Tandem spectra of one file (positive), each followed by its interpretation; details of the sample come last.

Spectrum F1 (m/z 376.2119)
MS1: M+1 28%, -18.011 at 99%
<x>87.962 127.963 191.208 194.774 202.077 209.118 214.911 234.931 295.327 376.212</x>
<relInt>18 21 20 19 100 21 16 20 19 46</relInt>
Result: Ion formula probably C21H30NO5+. It comes off at 12.0 min. Energy setting: 23.

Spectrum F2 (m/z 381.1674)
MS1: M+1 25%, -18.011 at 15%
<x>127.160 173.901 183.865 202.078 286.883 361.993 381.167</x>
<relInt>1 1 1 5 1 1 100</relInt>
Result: Ion formula probably C21H26NaO5+. Another ion of the same compound would help confirm this. It comes off at 12.0 min. Energy setting: 23.

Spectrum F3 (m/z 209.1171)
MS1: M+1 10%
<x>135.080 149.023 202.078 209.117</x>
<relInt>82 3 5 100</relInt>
<annotation>"C9H11O+ (loss of C3H6O2)" "" "" "C12H17O3+ (precursor)"</annotation>
Result: Ion C12H17O3+, likely [M+H]+ of C12H16O3; structure open. It comes off at 12.0 min. Energy setting: 23.

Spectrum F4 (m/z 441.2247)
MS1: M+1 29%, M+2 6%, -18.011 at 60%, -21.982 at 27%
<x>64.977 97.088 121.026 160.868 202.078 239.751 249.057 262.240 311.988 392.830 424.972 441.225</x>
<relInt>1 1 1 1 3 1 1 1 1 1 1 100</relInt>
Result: Ion formula probably C24H34NaO6+. Another ion of the same compound would help confirm this. It comes off at 12.0 min. Energy setting: 23.

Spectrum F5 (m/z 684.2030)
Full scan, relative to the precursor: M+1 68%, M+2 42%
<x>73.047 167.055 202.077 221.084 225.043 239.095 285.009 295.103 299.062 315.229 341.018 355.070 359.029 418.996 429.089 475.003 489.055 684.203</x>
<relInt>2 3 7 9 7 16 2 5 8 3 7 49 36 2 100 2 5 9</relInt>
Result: Reads as siloxane background ion. It comes off at 12.0 min. Energy setting: 23.

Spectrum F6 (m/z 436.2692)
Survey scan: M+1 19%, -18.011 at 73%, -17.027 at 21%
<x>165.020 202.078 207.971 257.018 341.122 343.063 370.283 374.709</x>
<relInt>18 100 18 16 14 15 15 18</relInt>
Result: Ion formula probably C24H38NO6+. It comes off at 12.0 min. Energy setting: 23.
Candidates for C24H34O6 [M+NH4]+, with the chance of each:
- 0.15 COCC(Cc1ccc(OC)c(OC)c1)C(COC)Cc1ccc(OC)c(OC)c1
- 0.85 other

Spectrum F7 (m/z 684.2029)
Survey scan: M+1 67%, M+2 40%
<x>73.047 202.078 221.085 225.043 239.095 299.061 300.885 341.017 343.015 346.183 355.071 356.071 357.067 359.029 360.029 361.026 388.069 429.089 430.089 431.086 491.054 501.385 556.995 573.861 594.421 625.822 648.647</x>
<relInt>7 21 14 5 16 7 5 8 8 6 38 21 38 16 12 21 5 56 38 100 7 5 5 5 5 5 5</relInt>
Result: Reads as siloxane background ion. A better scan would help confirm this. It comes off at 12.0 min. Energy setting: 23.

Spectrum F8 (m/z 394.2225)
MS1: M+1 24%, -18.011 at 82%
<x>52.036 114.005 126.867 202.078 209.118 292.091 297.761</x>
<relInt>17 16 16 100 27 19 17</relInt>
<annotation>"" "" "" "" "C12H17O3+" "" ""</annotation>
Result: Ion formula probably C21H32NO6+. It comes off at 12.1 min. Energy setting: 23.
Candidates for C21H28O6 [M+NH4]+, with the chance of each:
- 0.13 Bisphenol A bis(2,3-dihydroxypropyl) ether, CC(C)(c1ccc(OCC(O)CO)cc1)c1ccc(OCC(O)CO)cc1
- 0.87 other

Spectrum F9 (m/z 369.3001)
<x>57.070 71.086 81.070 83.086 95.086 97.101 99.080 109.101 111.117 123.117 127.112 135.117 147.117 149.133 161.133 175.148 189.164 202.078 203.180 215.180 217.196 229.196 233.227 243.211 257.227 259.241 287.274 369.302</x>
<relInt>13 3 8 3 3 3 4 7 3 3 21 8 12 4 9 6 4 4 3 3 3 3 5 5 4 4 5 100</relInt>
<annotation>"C4H9+" "C5H11+" "C6H9+" "C6H11+" "C7H11+" "C7H13+" "C6H11O+" "C8H13+" "C8H15+" "C9H15+" "C8H15O+" "C10H15+" "C11H15+" "C11H17+" "C12H17+" "C13H19+" "C14H21+" "" "" "" "" "" "" "" "" "C19H31+" "C21H35+ (loss of CH6O4)" "C22H41O4+ (precursor)"</annotation>
Result: Ion formula probably C22H41O4+. The spectrum may be mixed. It comes off at 12.1 min. Energy setting: 23.

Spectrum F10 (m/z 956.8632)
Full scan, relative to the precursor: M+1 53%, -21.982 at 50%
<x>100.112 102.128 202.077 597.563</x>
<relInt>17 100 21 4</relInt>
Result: Ion formula probably C61H114NO6+. It comes off at 12.1 min. Energy setting: 23.

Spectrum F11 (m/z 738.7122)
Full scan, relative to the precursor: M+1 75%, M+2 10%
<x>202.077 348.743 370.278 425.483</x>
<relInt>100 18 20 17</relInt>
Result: Ion formula probably C50H92NO2+. It comes off at 12.1 min. Energy setting: 23.

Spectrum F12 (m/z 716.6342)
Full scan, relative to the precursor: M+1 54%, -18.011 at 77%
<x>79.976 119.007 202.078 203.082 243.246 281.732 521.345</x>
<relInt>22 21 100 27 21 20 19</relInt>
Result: Ion formula probably C49H82NO2+. Some main peaks are unassigned, so the spectrum may be mixed. It comes off at 12.1 min. Energy setting: 23.

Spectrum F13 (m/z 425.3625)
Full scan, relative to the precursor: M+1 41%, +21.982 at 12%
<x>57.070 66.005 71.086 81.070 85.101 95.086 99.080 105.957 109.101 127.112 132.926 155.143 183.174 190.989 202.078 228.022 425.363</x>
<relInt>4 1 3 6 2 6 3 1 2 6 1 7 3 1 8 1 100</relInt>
<annotation>"C4H9+" "" "C5H11+" "C6H9+" "C6H13+" "C7H11+" "C6H11O+" "" "C8H13+" "C8H15O+" "" "C10H19O+" "C12H23O+" "" "" "" "C26H49O4+ (precursor)"</annotation>
Result: Ion formula C26H49O4+; adduct and structure open. May be an in-source fragment. It comes off at 12.1 min. Energy setting: 23.

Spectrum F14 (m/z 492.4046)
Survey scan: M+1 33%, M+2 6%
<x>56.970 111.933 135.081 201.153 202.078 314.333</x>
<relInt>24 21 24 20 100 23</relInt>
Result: Ion formula probably C30H54NO4+. It comes off at 12.1 min. Energy setting: 23.

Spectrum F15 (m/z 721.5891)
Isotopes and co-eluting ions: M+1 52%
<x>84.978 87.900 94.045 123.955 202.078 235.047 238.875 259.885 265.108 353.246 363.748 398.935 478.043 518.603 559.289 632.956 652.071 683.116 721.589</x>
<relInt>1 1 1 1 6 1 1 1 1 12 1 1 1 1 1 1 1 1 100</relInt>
<annotation>"" "" "" "" "" "" "" "" "" "C22H34NaO2+" "" "" "" "" "" "" "" "" "C49H78NaO2+ (precursor)"</annotation>
Result: Tentatively the lipid CE 22:5 (C49H78O2, [M+Na]+). A better scan would help confirm this. It comes off at 12.1 min. Energy setting: 23.

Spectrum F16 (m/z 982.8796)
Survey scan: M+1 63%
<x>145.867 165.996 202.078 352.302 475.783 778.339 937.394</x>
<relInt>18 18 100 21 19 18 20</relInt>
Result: Ion C63H116NO6+, likely [M+NH4]+ of C63H112O6; structure open. It comes off at 12.1 min. Energy setting: 23.

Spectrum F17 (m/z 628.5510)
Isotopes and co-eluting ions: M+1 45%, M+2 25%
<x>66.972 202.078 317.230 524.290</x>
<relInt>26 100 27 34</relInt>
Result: Ion formula probably C37H74NO6+. It comes off at 12.2 min. Energy setting: 23.

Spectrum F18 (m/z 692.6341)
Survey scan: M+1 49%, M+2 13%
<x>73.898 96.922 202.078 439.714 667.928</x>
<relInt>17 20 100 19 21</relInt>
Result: Ion formula probably C47H82NO2+. A better scan would help confirm this. It comes off at 12.2 min. Energy setting: 23.

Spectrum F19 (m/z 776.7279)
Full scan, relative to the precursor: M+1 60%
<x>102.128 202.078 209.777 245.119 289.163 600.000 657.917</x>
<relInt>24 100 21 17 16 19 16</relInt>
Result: Ion formula probably C53H94NO2+. It comes off at 12.2 min. Energy setting: 23.

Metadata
Organism: Homo sapiens
Instrument: Thermo Orbitrap Exploris 240
Material: cultured fibroblast cells
Strain: HFF-hTERT fibroblasts
Time: 24 hours post infection
Treatment: HCMV infection (TB40/E-GFP)
Sample: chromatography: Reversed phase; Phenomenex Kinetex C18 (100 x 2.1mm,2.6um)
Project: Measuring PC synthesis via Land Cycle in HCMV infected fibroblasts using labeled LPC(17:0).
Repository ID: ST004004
